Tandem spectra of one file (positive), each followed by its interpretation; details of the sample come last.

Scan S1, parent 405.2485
125.096  100;
189.112  82 "C9H17O4+";
97.101  75 "C7H13+";
217.143  71 "C11H21O4+";
245.138  65 "C12H21O5+";
387.238  40 "C20H35O7+ loss of H2O";
227.127  38 "C12H19O4+";
107.085  28 "C8H11+";
83.085  23 "C6H11+";
55.055  20 "C4H7+";
171.101  17 "C9H15O3+";
369.227  16 "C20H33O6+ loss of 2 H2O";
143.107  15 "C8H15O2+";
81.070  13 "C6H9+";
153.091  12 "C9H13O2+";
67.054  12 "C5H7+";
79.054  11 "C6H7+";
246.141  10;
388.242  10;
126.099  9;
218.147  9;
190.115  8;
371.205  8 "C19H31O7+ loss of CH6O";
135.080  7 "C9H11O+";
57.034  7 "C3H5O+";
98.104  7;
69.070  6 "C5H9+";
69.034  6 "C4H5O+";
95.085  6 "C7H11+";
228.131  5;
93.070  5 "C7H9+";
199.133  5 "C11H19O3+";
111.080  4 "C7H11O+";
109.101  4 "C8H13+";
83.049  4 "C5H7O+"
Assignment: Ion formula probably C20H37O8+. RT = 3.7 min

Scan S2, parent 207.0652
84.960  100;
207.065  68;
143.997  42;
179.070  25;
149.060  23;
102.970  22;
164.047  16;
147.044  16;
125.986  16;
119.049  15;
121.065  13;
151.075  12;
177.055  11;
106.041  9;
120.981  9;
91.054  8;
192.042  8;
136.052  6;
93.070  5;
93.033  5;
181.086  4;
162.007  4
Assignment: Ion formula probably C11H11O4+. RT = 3.8 min

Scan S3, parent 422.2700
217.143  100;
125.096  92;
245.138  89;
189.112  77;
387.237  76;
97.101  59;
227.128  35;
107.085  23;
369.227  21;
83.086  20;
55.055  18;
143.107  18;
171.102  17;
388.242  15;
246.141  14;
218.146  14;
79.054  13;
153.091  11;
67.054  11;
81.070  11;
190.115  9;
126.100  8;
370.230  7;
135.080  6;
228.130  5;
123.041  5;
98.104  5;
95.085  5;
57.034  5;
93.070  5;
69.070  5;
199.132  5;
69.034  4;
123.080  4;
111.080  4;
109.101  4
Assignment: By mass alone: 107.085 C8H11+, 97.101 C7H13+, 83.086 C6H11+, 81.070 C6H9+, 79.054 C6H7+, 67.054 C5H7+, 55.055 C4H7+. No formula scored well. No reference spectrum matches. RT = 3.7 min

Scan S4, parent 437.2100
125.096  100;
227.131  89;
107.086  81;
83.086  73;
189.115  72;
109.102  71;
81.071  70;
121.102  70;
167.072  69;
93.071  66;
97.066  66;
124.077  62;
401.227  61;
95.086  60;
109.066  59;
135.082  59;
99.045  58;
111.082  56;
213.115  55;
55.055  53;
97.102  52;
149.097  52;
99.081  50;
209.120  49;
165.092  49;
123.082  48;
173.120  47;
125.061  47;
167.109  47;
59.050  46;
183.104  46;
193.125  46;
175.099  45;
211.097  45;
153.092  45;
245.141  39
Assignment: By mass alone: 165.092 C10H13O2+, 107.086 C8H11+, 99.081 C6H11O+, 99.045 C5H7O2+, 97.102 C7H13+, 97.066 C6H9O+, 95.086 C7H11+, 93.071 C7H9+, 83.086 C6H11+, 81.071 C6H9+, 59.050 C3H7O+, 55.055 C4H7+. No formula scored well. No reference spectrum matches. RT = 3.8 min

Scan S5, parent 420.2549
227.127  100 "C12H19O4+";
95.085  98 "C7H11+";
385.221  72 "C20H33O7+ loss of H2O + NH3";
125.096  48;
245.138  48 "C12H21O5+";
189.112  45 "C9H17O4+";
229.143  40 "C12H21O4+";
97.101  28 "C7H13+";
109.101  27 "C8H13+";
215.127  25 "C11H19O4+";
173.117  20 "C9H17O3+";
107.085  17 "C8H11+";
386.226  16;
123.080  15 "C8H11O+";
387.238  15;
228.131  14;
83.086  13 "C6H11+";
167.070  13 "C9H11O3+";
81.070  13 "C6H9+";
67.055  11 "C5H7+";
293.211  11 "C18H29O3+";
93.070  11 "C7H9+";
155.107  10 "C9H15O2+";
111.080  9 "C7H11O+";
171.102  9 "C9H15O3+";
193.123  9 "C12H17O2+";
141.091  9 "C8H13O2+";
213.112  9 "C11H17O4+";
99.080  8 "C6H11O+";
97.065  8 "C6H9O+";
153.091  8 "C9H13O2+";
96.089  8;
135.082  8;
55.055  8 "C4H7+";
137.098  8;
121.103  7
Assignment: Ion formula probably C20H38NO8+. RT = 3.8 min

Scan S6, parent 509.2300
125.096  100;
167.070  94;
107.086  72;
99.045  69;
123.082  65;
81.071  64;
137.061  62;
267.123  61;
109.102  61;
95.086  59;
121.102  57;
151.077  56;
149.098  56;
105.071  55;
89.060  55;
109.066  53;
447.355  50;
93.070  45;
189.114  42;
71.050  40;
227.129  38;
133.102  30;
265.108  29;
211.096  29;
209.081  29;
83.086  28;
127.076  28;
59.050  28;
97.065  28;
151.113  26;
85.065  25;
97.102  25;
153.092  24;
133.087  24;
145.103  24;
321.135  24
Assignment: By mass alone: 153.092 C9H13O2+, 133.102 C10H13+, 133.087 C6H13O3+, 127.076 C7H11O2+, 109.102 C8H13+, 109.066 C7H9O+, 107.086 C8H11+, 99.045 C5H7O2+, 97.102 C7H13+, 97.065 C6H9O+, 95.086 C7H11+, 93.070 C7H9+, 89.060 C4H9O2+, 85.065 C5H9O+, 83.086 C6H11+, 81.071 C6H9+, 71.050 C4H7O+, 59.050 C3H7O+. No formula scored well. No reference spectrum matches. RT = 3.8 min

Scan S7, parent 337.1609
337.161  100 "C16H26NaO6+ (precursor)";
123.080  6 "C8H11O+";
99.045  5 "C5H7O2+";
93.070  5 "C7H9+";
119.086  5 "C9H11+";
95.086  5 "C7H11+";
81.070  5 "C6H9+";
121.101  4 "C9H13+";
107.087  4;
109.066  4 "C7H9O+";
133.103  4;
137.098  4;
125.098  4;
165.093  3;
109.102  3 "C8H13+";
149.098  3;
71.050  3 "C4H7O+";
307.101  3;
99.081  3 "C6H11O+";
137.062  3;
131.087  3;
145.103  3;
321.172  3;
105.071  3 "C8H9+";
151.114  3;
147.082  3;
95.050  2 "C6H7O+";
155.108  2;
85.065  2 "C5H9O+";
159.118  2;
141.092  2;
67.055  2 "C5H7+";
97.065  2 "C6H9O+";
79.055  2 "C6H7+";
71.086  2 "C5H11+";
151.076  1 "C9H11O2+"
Assignment: Ion C16H26NaO6+, likely [M+Na]+ of C16H26O6; structure open. Another ion of the same compound would help confirm this. RT = 3.7 min

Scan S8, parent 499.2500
499.249  100 "C23H40NaO10+ (precursor)";
99.044  17 "C5H7O2+";
137.060  12 "C8H9O2+";
125.096  12;
95.085  10 "C7H11+";
107.086  9 "C8H11+";
209.120  8;
109.102  8;
133.103  8;
180.105  7;
227.131  7;
71.050  7 "C4H7O+";
149.098  6;
153.093  6;
97.102  6 "C7H13+";
59.050  6 "C3H7O+";
437.260  6;
143.109  6;
135.082  6;
163.113  6;
105.071  6 "C8H9+";
165.093  5;
93.071  5 "C7H9+";
109.066  5 "C7H9O+";
123.082  5;
83.050  5 "C5H7O+";
447.354  5;
95.050  5 "C6H7O+";
183.104  5;
137.098  5;
81.070  5 "C6H9+";
89.060  4 "C4H9O2+";
97.065  4 "C6H9O+";
147.081  4 "C10H11O+";
167.107  4 "C10H15O2+";
139.077  3
Assignment: Ion formula probably C23H40NaO10+. RT = 3.8 min

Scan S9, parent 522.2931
227.128  100 "C12H19O4+";
245.138  82 "C12H21O5+";
125.096  73;
189.112  67 "C9H17O4+";
97.101  41 "C7H13+";
317.159  40 "C15H25O7+";
487.253  36 "C24H39O10+ loss of H2O + NH3";
203.070  27 "C12H11O3+";
137.060  24 "C8H9O2+";
107.085  23 "C8H11+";
197.117  22 "C11H17O3+";
161.096  22 "C11H13O+";
228.131  19;
179.107  19 "C11H15O2+";
133.103  19;
81.071  17 "C6H9+";
83.086  17 "C6H11+";
109.102  16;
260.168  15;
246.145  15;
67.055  14 "C5H7+";
488.267  14;
121.103  13;
93.071  13 "C7H9+";
175.078  12;
55.055  12 "C4H7+";
469.254  12;
127.113  12;
123.082  11;
171.104  11 "C12H13N+•";
119.087  11;
111.082  11;
118.088  11;
153.093  11;
215.130  11 "C14H17NO+•";
447.356  11
Assignment: Ion formula probably C24H44NO11+. RT = 3.7 min

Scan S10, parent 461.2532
95.049  100 "C6H7O+";
59.050  69 "C3H7O+";
125.096  64;
407.220  54 "C26H31O4+ loss of 3 H2O";
107.085  54 "C8H11+";
99.044  51 "C5H7O2+";
389.210  49 "C26H29O3+ loss of H8O4";
461.255  48 "C26H37O7+ (precursor)";
227.131  48;
119.085  47 "C9H11+";
109.101  39 "C8H13+";
81.070  37 "C6H9+";
121.102  37;
93.070  36 "C7H9+";
95.085  34 "C7H11+";
97.101  34 "C7H13+";
83.086  33 "C6H11+";
153.091  32 "C9H13O2+";
135.081  32 "C9H11O+";
123.081  32 "C8H11O+";
83.049  30 "C5H7O+";
133.101  29 "C10H13+";
143.108  28;
109.065  28 "C7H9O+";
67.055  28 "C5H7+";
69.034  27 "C4H5O+";
55.055  27 "C4H7+";
81.033  26 "C5H5O+";
71.049  24 "C4H7O+";
149.096  24 "C10H13O+";
181.122  23 "C11H17O2+";
97.065  23 "C6H9O+";
137.098  23;
447.347  23;
165.091  22 "C10H13O2+";
145.101  22 "C11H13+"
Assignment: Ion C26H37O7+, likely [M+H]+ of C26H36O7; structure open. A better scan would help confirm this. RT = 3.8 min

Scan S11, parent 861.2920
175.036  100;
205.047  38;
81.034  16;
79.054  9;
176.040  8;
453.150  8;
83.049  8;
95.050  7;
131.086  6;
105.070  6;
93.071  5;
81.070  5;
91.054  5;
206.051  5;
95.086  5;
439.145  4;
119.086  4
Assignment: By mass alone: 131.086 C10H11+, 105.070 C8H9+, 95.050 C6H7O+, 93.071 C7H9+, 81.070 C6H9+, 79.054 C6H7+. No formula scored well. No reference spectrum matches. RT = 3.7 min

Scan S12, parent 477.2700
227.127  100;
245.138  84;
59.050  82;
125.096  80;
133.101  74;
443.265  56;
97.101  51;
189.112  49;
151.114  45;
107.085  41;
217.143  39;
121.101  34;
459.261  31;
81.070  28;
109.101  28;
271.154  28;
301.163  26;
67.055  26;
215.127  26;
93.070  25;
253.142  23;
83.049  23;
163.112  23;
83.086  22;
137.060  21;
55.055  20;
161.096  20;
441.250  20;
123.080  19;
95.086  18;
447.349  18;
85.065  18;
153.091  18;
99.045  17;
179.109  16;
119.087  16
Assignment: Neutral losses: H2O to 459.261, 2 H2O to 441.250. Tentative formulas, best first: C23H41O10+ (score 0.89, explains 95%); C24H37N4O6+ (score 0.09, explains 95%). The first would be C23H40O10 as [M+H]+. Under C23H41O10+: peaks explained: 459.261 C23H39O9+, 441.250 C23H37O8+, 301.163 C15H25O6+, 271.154 C14H23O5+, 253.142 C14H21O4+, 245.138 C12H21O5+, 227.127 C12H19O4+, 217.143 C11H21O4+, 215.127 C11H19O4+, 189.112 C9H17O4+, 163.112 C11H15O+, 161.096 C11H13O+, 153.091 C9H13O2+, 137.060 C8H9O2+, 133.101 C10H13+, 123.080 C8H11O+, 121.101 C9H13+, 109.101 C8H13+, 107.085 C8H11+, 99.045 C5H7O2+, 97.101 C7H13+, 95.086 C7H11+, 93.070 C7H9+, 85.065 C5H9O+, 83.086 C6H11+, 83.049 C5H7O+, 81.070 C6H9+, 67.055 C5H7+, 59.050 C3H7O+, 55.055 C4H7+. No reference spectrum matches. RT = 3.8 min

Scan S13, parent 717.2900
201.055  100 "C12H9O3+";
137.060  45 "C8H9O2+";
355.117  33 "C20H19O6+";
81.033  26 "C5H5O+";
79.054  19 "C6H7+";
177.055  16 "C10H9O3+";
83.049  16 "C5H7O+";
305.085  13 "C12H17O9+";
202.061  13 "C12H10O3+•";
95.049  12 "C6H7O+";
151.075  11 "C9H11O2+";
91.054  11 "C7H7+";
81.070  11 "C6H9+";
131.086  10 "C10H11+";
93.071  10 "C7H9+";
325.111  9 "C12H21O10+";
105.071  9 "C8H9+";
337.112  9 "C13H21O10+";
175.041  9;
163.077  9;
307.100  9 "C12H19O9+";
145.030  8;
167.072  8;
97.066  8 "C6H9O+";
95.086  8 "C7H11+";
55.055  8 "C4H7+";
67.055  7 "C5H7+";
133.067  7;
447.355  7;
175.077  7;
356.126  6;
133.102  6;
107.050  6 "C7H7O+";
191.073  6;
181.051  5;
123.081  5 "C8H11O+"
Assignment: Ion C40H45O12+, likely [M+H]+ of C40H44O12; structure open. A better scan would help confirm this. RT = 3.8 min

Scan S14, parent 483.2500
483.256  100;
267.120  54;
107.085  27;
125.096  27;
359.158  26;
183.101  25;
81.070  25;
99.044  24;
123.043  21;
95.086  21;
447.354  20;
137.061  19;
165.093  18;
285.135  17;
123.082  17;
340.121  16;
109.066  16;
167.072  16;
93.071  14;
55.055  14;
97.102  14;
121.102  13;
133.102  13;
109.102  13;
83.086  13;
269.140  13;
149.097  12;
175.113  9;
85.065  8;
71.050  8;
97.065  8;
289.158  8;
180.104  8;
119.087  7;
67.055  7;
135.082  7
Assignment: By mass alone: 121.102 C9H13+, 119.087 C9H11+, 109.102 C8H13+, 107.085 C8H11+, 97.102 C7H13+, 97.065 C6H9O+, 95.086 C7H11+, 93.071 C7H9+, 85.065 C5H9O+, 83.086 C6H11+, 81.070 C6H9+, 71.050 C4H7O+, 67.055 C5H7+, 55.055 C4H7+. No formula scored well. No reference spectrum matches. RT = 3.7 min

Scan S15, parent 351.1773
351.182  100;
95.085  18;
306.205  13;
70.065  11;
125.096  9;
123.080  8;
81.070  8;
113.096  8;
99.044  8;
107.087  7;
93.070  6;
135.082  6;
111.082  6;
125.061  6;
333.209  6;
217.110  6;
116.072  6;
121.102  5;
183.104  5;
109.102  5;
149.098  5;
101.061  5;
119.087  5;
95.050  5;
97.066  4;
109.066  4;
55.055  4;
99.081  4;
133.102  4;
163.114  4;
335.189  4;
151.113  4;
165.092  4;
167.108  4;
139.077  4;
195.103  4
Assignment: By mass alone: 109.066 C7H9O+, 101.061 C5H9O2+, 99.081 C6H11O+, 97.066 C6H9O+, 95.085 C7H11+, 95.050 C6H7O+, 93.070 C7H9+, 81.070 C6H9+, 70.065 C4H8N+, 55.055 C4H7+. No formula scored well. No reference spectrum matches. RT = 3.9 min

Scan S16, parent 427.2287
427.229  100 "C20H36NaO8+ (precursor)";
211.094  21 "C9H16NaO4+";
217.143  8 "C11H21O4+";
267.120  7 "C12H20NaO5+";
125.096  6;
59.050  6 "C3H7O+";
239.125  5 "C11H20NaO4+";
97.101  5 "C7H13+";
183.100  3;
107.085  3 "C8H11+";
212.097  3;
189.112  2 "C9H17O4+";
99.044  2 "C5H7O2+";
81.070  2 "C6H9+";
83.085  2 "C6H11+";
79.055  2 "C6H7+";
127.075  1 "C7H11O2+";
55.055  1 "C4H7+";
93.070  1 "C7H9+";
123.081  1 "C8H11O+";
143.108  1;
95.085  1 "C7H11+";
83.049  1 "C5H7O+";
245.142  1;
165.091  1 "C10H13O2+";
58.066  1;
268.123  1;
67.054  1 "C5H7+";
153.091  1 "C9H13O2+";
218.150  1;
109.066  1 "C7H9O+";
95.050  1 "C6H7O+";
135.082  1;
240.133  1
Assignment: Ion formula probably C20H36NaO8+. RT = 3.7 min

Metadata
Species: Homo sapiens
Instrument: Q Exactive
Preparation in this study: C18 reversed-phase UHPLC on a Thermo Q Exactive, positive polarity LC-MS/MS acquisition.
Material: feces
Method: C18 RP-UHPLC, positive mode, Q Exactive
Project: ONR HumanStudy
